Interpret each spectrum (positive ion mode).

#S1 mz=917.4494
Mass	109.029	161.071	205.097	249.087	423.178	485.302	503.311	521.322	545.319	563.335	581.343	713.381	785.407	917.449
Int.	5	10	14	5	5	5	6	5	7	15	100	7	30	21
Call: Precursor loses C5H8O4 to 785.407. Fragments with one fitting formula: 109.029 C6H5O2+. RT = 416 s

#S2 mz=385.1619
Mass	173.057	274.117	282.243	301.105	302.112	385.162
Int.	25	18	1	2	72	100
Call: Tentative composition C20H26NaO6+. Estimated probability 0.73. RT = 418 s.
Fragment ions: 173.057: C9H10NaO2+; 274.117: C14H19NaO4+•; 302.112: C15H19NaO5+•; 385.162: precursor

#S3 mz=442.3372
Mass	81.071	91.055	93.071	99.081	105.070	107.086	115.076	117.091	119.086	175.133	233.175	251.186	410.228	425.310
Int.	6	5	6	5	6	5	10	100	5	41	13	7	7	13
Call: Likely PPG (7), CC(O)COC(C)COC(C)COC(C)COC(C)COC(C)COC(C)CO or a close isomer (C21H44O8, [M+NH4]+). Likely class: Organooxygen compounds. Estimated probability 0.76. RT = 419 s.
Possible structures for C21H44O8 [M+NH4]+ (probability): PPG (7), CC(O)COC(C)COC(C)COC(C)COC(C)COC(C)COC(C)CO: 24%; CC(O)COCC(C)OCC(C)OCC(C)OCC(C)OCC(C)OCC(C)O: 3%; OCCCOCCCOCCCOCCCOCCCOCCCOCCCO: 3%; none of these: 70%
Fragment ions: 81.071: C6H9+; 91.055: C7H7+; 93.071: C7H9+; 99.081: C6H11O+; 105.070: C8H9+; 107.086: C8H11+; 115.076: C6H11O2+; 117.091: C6H13O2+; 119.086: C9H11+; 175.133: C9H19O3+; 233.175: C12H25O4+; 251.186: C12H27O5+; 425.310: C21H45O8+ (NH3 lost)

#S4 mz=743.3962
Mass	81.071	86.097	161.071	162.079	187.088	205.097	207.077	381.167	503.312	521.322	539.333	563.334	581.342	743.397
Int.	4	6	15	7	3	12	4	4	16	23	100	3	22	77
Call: Ranked ion formulas (unconfirmed): C36H59N2O14+ 0.31. RT = 421 s

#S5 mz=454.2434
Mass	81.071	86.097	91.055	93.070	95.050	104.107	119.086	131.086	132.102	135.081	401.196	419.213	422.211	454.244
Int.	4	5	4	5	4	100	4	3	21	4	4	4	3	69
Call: Fragments with one fitting formula: 132.102 C6H14NO2+, 104.107 C5H14NO+, 86.097 C5H12N+. Often a marker: 104.107 (choline); isomers are possible. Ranked ion formulas (unconfirmed): C23H36NO8+ 0.82. RT = 422 s

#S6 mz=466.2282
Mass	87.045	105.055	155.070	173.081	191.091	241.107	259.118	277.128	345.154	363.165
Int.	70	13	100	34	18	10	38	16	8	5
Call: Likely CC(O)CC(=O)OC(C)CC(=O)OC(C)CC(=O)OC(C)CC(=O)OC(C)CC(=O)O (C20H32O11, [M+NH4]+). Estimated probability 0.74. RT = 429 s.
Possible structures for C20H32O11 [M+NH4]+ (probability): CC(O)CC(=O)OC(C)CC(=O)OC(C)CC(=O)OC(C)CC(=O)OC(C)CC(=O)O: 74%; none of these: 26%
Fragment ions: 87.045: C4H7O2+; 105.055: C4H9O3+; 155.070: C8H11O3+; 173.081: C8H13O4+; 191.091: C8H15O5+; 241.107: C12H17O5+; 259.118: C12H19O6+; 277.128: C12H21O7+; 345.154: C16H25O8+; 363.165: C16H27O9+

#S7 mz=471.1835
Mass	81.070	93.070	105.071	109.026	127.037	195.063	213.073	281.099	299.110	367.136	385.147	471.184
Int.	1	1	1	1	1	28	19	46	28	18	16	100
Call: Likely CC(O)CC(=O)OC(C)CC(=O)OC(C)CC(=O)OC(C)CC(=O)OC(C)CC(=O)O (C20H32O11, [M+Na]+). Estimated probability 0.78. RT = 429 s.
Possible structures for C20H32O11 [M+Na]+ (probability): CC(O)CC(=O)OC(C)CC(=O)OC(C)CC(=O)OC(C)CC(=O)OC(C)CC(=O)O: 78%; none of these: 22%
Fragment ions: 195.063: C8H12NaO4+; 213.073: C8H14NaO5+; 281.099: C12H18NaO6+; 299.110: C12H20NaO7+; 367.136: C16H24NaO8+; 385.147: C16H26NaO9+ (C4H6O2 lost); 471.184: precursor

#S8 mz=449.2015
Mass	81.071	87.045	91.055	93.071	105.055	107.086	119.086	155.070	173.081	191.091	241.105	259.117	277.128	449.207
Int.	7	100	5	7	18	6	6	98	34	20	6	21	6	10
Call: Tentatively CC(O)CC(=O)OC(C)CC(=O)OC(C)CC(=O)OC(C)CC(=O)OC(C)CC(=O)O or a related isomer (C20H32O11, [M+H]+). Estimated probability 0.51. RT = 429 s.
Possible structures for C20H32O11 [M+H]+ (probability): CC(O)CC(=O)OC(C)CC(=O)OC(C)CC(=O)OC(C)CC(=O)OC(C)CC(=O)O: 31%; none of these: 69%
Fragment ions: 81.071: C6H9+; 87.045: C4H7O2+; 91.055: C7H7+; 93.071: C7H9+; 105.055: C4H9O3+; 107.086: C8H11+; 119.086: C9H11+; 155.070: C8H11O3+; 173.081: C8H13O4+; 191.091: C8H15O5+; 259.117: C12H19O6+; 277.128: C12H21O7+; 449.207: precursor

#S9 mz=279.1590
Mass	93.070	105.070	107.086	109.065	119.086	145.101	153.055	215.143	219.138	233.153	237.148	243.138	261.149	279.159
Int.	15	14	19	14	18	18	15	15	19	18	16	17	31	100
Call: Ion C16H23O4+, likely [M+H]+ of C16H22O4; structure open. Estimated probability 0.88. RT = 441 s.
Fragment ions: 93.070: C7H9+; 105.070: C8H9+; 107.086: C8H11+; 109.065: C7H9O+; 119.086: C9H11+; 153.055: C8H9O3+; 215.143: C15H19O+ (CH2O2 + H2O lost); 219.138: C14H19O2+ (C2H4O2 lost); 237.148: C14H21O3+ (C2H2O lost); 243.138: C16H19O2+ (2 H2O lost); 261.149: C16H21O3+ (H2O lost); 279.159: precursor

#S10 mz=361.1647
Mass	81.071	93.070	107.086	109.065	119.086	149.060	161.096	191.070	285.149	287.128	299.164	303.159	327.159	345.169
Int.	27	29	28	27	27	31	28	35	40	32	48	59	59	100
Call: The ion is C20H25O6+. Estimated probability 1.00. RT = 442 s.
Fragment ions: 81.071: C6H9+; 93.070: C7H9+; 107.086: C8H11+; 109.065: C7H9O+; 119.086: C9H11+; 149.060: C9H9O2+; 161.096: C11H13O+; 191.070: C11H11O3+; 285.149: C18H21O3+ (C2H4O3 lost); 287.128: C17H19O4+ (C3H6O2 lost); 299.164: C19H23O3+ (CH2O3 lost); 303.159: C18H23O4+ (C2H2O2 lost)

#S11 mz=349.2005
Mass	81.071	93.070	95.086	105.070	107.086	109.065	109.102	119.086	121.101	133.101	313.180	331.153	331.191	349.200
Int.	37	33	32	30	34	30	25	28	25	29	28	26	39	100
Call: Ion C20H29O5+, likely [M+H]+ of C20H28O5; structure open. Estimated probability 0.86. RT = 445 s.
Fragment ions: 81.071: C6H9+; 93.070: C7H9+; 95.086: C7H11+; 105.070: C8H9+; 107.086: C8H11+; 109.065: C7H9O+; 109.102: C8H13+; 119.086: C9H11+; 313.180: C20H25O3+ (2 H2O lost); 331.191: C20H27O4+ (H2O lost); 349.200: precursor

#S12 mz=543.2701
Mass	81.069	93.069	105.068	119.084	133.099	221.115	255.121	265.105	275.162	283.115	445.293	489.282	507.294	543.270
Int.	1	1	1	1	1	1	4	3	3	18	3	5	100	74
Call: Tentative composition C26H45ClNaO8+. Estimated probability 0.68. RT = 446 s.
Fragment ions: 283.115: C12H20NaO6+; 507.294: C26H44NaO8+ (HCl lost); 543.270: precursor

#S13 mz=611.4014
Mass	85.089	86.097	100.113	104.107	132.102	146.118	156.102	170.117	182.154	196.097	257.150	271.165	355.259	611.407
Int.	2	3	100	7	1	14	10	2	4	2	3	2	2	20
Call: Tentative composition C31H55N4O8+. Estimated probability 0.69. RT = 448 s.
Fragment ions: 100.113: C6H14N+; 104.107: C5H14NO+; 146.118: C7H16NO2+; 156.102: C8H14NO2+; 611.407: precursor

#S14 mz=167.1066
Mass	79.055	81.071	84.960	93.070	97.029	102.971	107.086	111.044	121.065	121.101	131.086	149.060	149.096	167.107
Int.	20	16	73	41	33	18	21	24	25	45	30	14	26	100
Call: The ion is C10H15O2+. Estimated probability 1.00. RT = 452 s.
Fragment ions: 79.055: C6H7+ (C4H8O2 lost); 81.071: C6H9+ (C4H6O2 lost); 93.070: C7H9+ (C3H6O2 lost); 97.029: C5H5O2+ (C5H10 lost); 107.086: C8H11+ (C2H4O2 lost); 111.044: C6H7O2+ (C4H8 lost); 121.065: C8H9O+ (C2H6O lost); 149.096: C10H13O+ (H2O lost); 167.107: precursor

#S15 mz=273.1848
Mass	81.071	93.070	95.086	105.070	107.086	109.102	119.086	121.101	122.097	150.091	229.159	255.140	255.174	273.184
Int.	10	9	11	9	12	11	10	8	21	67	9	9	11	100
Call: The ion is C18H25O2+. Estimated probability 1.00. RT = 452 s.
Fragment ions: 81.071: C6H9+; 93.070: C7H9+; 95.086: C7H11+; 105.070: C8H9+; 107.086: C8H11+; 109.102: C8H13+; 119.086: C9H11+; 229.159: C16H21O+ (C2H4O lost); 255.174: C18H23O+ (H2O lost); 273.184: precursor

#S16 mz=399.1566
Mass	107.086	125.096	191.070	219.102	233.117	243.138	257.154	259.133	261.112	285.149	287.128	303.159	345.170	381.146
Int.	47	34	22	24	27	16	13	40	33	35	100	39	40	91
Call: Probably not a sample metabolite as such: calcium adduct ion, CaC17H29NO7+. Estimated probability 0.50. RT = 455 s

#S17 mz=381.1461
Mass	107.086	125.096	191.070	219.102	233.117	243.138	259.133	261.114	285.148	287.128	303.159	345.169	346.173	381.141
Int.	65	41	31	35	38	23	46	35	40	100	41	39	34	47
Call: Precursor loses HCl to 345.169. Fragments with one fitting formula: 125.096 C8H13O+, 107.086 C8H11+. Ranked ion formulas (unconfirmed): C20H26ClO5+ 0.11. RT = 455 s

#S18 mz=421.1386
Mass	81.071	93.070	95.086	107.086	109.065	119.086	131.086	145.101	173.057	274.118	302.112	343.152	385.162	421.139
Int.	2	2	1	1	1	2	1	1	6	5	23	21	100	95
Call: Ion C20H27ClNaO6+, likely [M+Na]+ of C20H27ClO6; structure open. Estimated probability 0.86. RT = 458 s.
Possible structures for C20H27ClO6 [M+Na]+ (probability): CC(C)C1(O)C(Cl)C2OC23C2(C)CCC4=C(COC4=O)C2CCC3(O)C1O: 20%; CC(C)C1C(Cl)C2OC23C2(C)CC(O)C4C(=O)OCC4C2CC2OC23C1O: 17%; CC(C)C1C(Cl)C2OC23C2(C)CC(O)C4=C(COC4=O)C2CCC3(O)C1O: 10%; C=C1CCC(O)C2(C)C=CC(=O)C(C)C2C(O)C2(O)C(C)C(=O)OC2C1Cl: 6%; none of these: 47%
Fragment ions: 173.057: C9H10NaO2+; 302.112: C15H19NaO5+•; 343.152: C18H24NaO5+ (C2H3ClO lost); 385.162: C20H26NaO6+ (HCl lost); 421.139: precursor

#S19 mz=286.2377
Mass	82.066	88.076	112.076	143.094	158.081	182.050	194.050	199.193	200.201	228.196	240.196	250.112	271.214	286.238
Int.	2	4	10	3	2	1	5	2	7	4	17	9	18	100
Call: Tentative composition C16H32NO3+. Estimated probability 0.75. RT = 459 s.
Fragment ions: 82.066: C5H8N+; 88.076: C4H10NO+; 112.076: C6H10NO+; 158.081: C7H12NO3+; 200.201: C12H26NO+ (C4H6O2 lost); 228.196: C13H26NO2+ (C3H6O lost); 240.196: C14H26NO2+ (C2H6O lost); 286.238: precursor

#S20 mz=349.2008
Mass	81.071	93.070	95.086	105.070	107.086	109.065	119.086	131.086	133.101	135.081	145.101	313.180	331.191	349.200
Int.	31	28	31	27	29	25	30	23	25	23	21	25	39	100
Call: Ion C20H29O5+, likely [M+H]+ of C20H28O5; structure open. Estimated probability 0.86. RT = 465 s.
Fragment ions: 81.071: C6H9+; 93.070: C7H9+; 95.086: C7H11+; 105.070: C8H9+; 107.086: C8H11+; 109.065: C7H9O+; 119.086: C9H11+; 135.081: C9H11O+; 313.180: C20H25O3+ (2 H2O lost); 331.191: C20H27O4+ (H2O lost); 349.200: precursor

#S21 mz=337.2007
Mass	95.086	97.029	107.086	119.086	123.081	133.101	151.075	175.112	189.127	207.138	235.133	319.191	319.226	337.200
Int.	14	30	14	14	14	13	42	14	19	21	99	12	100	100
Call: The ion is C19H29O5+. Estimated probability 1.00. RT = 465 s.
Fragment ions: 95.086: C7H11+; 97.029: C5H5O2+; 107.086: C8H11+; 119.086: C9H11+; 123.081: C8H11O+; 151.075: C9H11O2+; 175.112: C12H15O+; 189.127: C13H17O+; 207.138: C13H19O2+; 235.133: C14H19O3+; 319.191: C19H27O4+ (H2O lost); 337.200: precursor

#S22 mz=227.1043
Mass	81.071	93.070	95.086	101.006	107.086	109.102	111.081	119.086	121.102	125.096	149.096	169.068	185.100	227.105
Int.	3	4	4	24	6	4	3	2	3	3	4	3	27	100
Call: The ion is C13H16NaO2+. This ion alone may not settle the call. RT = 466 s

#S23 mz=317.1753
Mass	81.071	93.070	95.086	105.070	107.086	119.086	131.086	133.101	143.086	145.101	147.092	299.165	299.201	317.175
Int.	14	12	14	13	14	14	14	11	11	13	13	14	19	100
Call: The ion is C19H25O4+. Estimated probability 1.00. RT = 468 s.
Fragment ions: 81.071: C6H9+; 93.070: C7H9+; 95.086: C7H11+; 105.070: C8H9+; 107.086: C8H11+; 119.086: C9H11+; 143.086: C11H11+; 299.165: C19H23O3+ (H2O lost); 317.175: precursor

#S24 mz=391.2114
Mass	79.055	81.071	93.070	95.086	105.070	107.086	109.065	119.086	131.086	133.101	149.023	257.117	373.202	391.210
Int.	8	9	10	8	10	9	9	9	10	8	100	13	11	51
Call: The ion is C22H31O6+. This scan alone may not settle the call. Estimated probability 0.97. RT = 475 s.
Fragment ions: 79.055: C6H7+; 81.071: C6H9+; 93.070: C7H9+; 95.086: C7H11+; 105.070: C8H9+; 107.086: C8H11+; 109.065: C7H9O+; 119.086: C9H11+; 149.023: C8H5O3+; 257.117: C16H17O3+; 373.202: C22H29O5+ (H2O lost); 391.210: precursor

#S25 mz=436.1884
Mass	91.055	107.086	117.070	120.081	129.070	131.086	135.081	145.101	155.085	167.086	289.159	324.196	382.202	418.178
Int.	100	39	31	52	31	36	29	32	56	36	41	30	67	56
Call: Precursor loses H2O to 418.178. Fragments with one fitting formula: 155.085 C12H11+, 135.081 C9H11O+, 129.070 C10H9+, 120.081 C8H10N+, 117.070 C9H9+, 107.086 C8H11+, 91.055 C7H7+. Often a marker: 120.081 (phenylalanine immonium), 91.055 (benzyl or tropylium); isomers are possible. RT = 477 s

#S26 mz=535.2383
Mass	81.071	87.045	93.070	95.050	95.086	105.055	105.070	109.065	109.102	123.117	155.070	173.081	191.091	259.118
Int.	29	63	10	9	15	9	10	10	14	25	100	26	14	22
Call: Likely CC(O)CC(=O)OC(C)CC(=O)OC(C)CC(=O)OC(C)CC(=O)OC(C)CC(=O)OC(C)CC(=O)O (C24H38O13, [M+H]+). Estimated probability 0.70. RT = 480 s.
Possible structures for C24H38O13 [M+H]+ (probability): CC(O)CC(=O)OC(C)CC(=O)OC(C)CC(=O)OC(C)CC(=O)OC(C)CC(=O)OC(C)CC(=O)O: 70%; none of these: 30%
Fragment ions: 81.071: C6H9+; 87.045: C4H7O2+; 93.070: C7H9+; 95.050: C6H7O+; 95.086: C7H11+; 105.055: C4H9O3+; 105.070: C8H9+; 109.065: C7H9O+; 109.102: C8H13+; 123.117: C9H15+; 155.070: C8H11O3+; 173.081: C8H13O4+; 191.091: C8H15O5+; 259.118: C12H19O6+

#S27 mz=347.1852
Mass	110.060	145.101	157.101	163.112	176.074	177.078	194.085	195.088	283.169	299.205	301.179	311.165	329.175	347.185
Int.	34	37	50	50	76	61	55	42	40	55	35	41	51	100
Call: Tentative composition C20H27O5+. Estimated probability 0.87. RT = 480 s.
Fragment ions: 157.101: C12H13+; 163.112: C11H15O+; 283.169: C19H23O2+ (CH2O2 + H2O lost); 301.179: C19H25O3+ (CH2O2 lost); 311.165: C20H23O3+ (2 H2O lost); 329.175: C20H25O4+ (H2O lost); 347.185: precursor

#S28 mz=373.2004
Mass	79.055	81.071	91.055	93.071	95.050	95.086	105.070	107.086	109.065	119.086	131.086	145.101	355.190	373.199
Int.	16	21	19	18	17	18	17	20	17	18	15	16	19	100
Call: The ion is C22H29O5+. This scan alone may not settle the call. Estimated probability 0.98. RT = 482 s.
Possible structures for C22H28O5 [M+H]+ (probability): meprednisone, CC1CC2C3CCC4=CC(=O)C=CC4(C)C3C(=O)CC2(C)C1(O)C(=O)CO: 11%; none of these: 89%
Fragment ions: 79.055: C6H7+; 81.071: C6H9+; 91.055: C7H7+; 93.071: C7H9+; 95.050: C6H7O+; 95.086: C7H11+; 105.070: C8H9+; 107.086: C8H11+; 109.065: C7H9O+; 119.086: C9H11+; 355.190: C22H27O4+ (H2O lost); 373.199: precursor

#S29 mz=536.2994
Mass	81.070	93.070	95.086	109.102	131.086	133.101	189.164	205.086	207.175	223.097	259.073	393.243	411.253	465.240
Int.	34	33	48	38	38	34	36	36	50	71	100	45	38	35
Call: Fragments with one fitting formula: 109.102 C8H13+, 95.086 C7H11+, 93.070 C7H9+, 81.070 C6H9+. RT = 484 s

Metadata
Source given for the study: environmental samples
MS platform: Q Exactive
Sample: method: DDA acquisition, positive mode; material: seawater dissolved organic matter
Title: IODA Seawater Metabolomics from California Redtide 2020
